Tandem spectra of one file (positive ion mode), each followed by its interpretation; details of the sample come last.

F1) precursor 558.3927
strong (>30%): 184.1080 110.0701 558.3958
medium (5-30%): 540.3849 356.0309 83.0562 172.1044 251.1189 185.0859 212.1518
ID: Best ion formula, uncertain: C32H52N3O5+. A better scan would help confirm this. Retention 247 s.

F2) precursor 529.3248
strong (>30%): 156.0781 [C9H11NNa+] 110.0712 512.3486
medium (5-30%): 529.3248 [precursor] 513.3525 494.3391 155.0439 [C4H8N2NaO3+] 495.3398 512.2993 [C28H43NNaO6+]
weak (<5%): 476.3304
ID: Tentatively Asn-UDCA, CC(CCC(=O)NC(CC(N)=O)C(=O)O)C1CCC2C3C(O)CC4CC(O)CCC4(C)C3CCC12C or a related isomer (C28H46N2O6, [M+Na]+). Likely class: Steroids and steroid derivatives. Confidence 0.66. Retention 249 s.
Ranked candidates for C28H46N2O6 [M+Na]+: Asn-UDCA, CC(CCC(=O)NC(CC(N)=O)C(=O)O)C1CCC2C3C(O)CC4CC(O)CCC4(C)C3CCC12C, p=0.15 | not listed, p=0.85

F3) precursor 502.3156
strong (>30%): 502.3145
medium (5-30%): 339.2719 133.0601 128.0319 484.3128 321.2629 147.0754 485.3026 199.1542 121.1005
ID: Best ion formula, uncertain: C27H45NNaO6+. Retention 257 s.

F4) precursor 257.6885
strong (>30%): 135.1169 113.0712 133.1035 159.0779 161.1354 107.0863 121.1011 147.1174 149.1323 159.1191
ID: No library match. No formula scored well. Retention 255 s.

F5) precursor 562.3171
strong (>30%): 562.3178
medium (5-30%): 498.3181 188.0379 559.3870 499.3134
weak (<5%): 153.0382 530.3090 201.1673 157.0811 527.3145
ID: Best ion formula, uncertain: C29H49NNaO6S+. Retention 256 s.

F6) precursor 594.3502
strong (>30%): 594.3521 [precursor] 219.1107 175.1198 [C6H15N4O2+]
medium (5-30%): 188.0700 [C9H8N4O+•] 558.3322 [C29H44N5O6+] 565.3223 519.3222 [C27H43N4O6+] 158.0945 574.3325 338.2935 [C18H36N5O+]
ID: Best ion formula, uncertain: C29H48N5O8+. Confidence 0.58. Retention 257 s.

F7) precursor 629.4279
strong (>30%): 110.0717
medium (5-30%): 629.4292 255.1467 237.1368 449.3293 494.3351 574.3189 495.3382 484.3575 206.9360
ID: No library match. No formula scored well. Small ions: 110.0717 C5H8N3+. Possible markers: 110.0717 (histidine immonium). Retention 248 s.

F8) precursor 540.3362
strong (>30%): 166.0549 [C5H12NO3S+] 169.0598 440.3168 [C28H42NO3+]
medium (5-30%): 339.2722 151.0491 504.3160 [C29H46NO4S+] 149.0267 [C5H9O3S+] 458.3288 [C28H44NO4+] 321.2576 152.0326
ID: C29H50NO6S+; most likely C29H49NO6S as [M+H]+. No structure assigned. Likely class: Steroids and steroid derivatives. Confidence 0.89. Retention 256 s.

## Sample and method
Acquired on: maXis
Material: synthetic conjugated bile acid mixture (bile acids CA, CDCA, DCA, HDCA, UDCA, muricholic acids with amino acids)
Method: maXis Q-ToF LC-MS/MS
Run type: standard
Study: Synthetic Conjugated Bile Acid Mixtures qtof
Keywords: bile acids, synthesis, standards
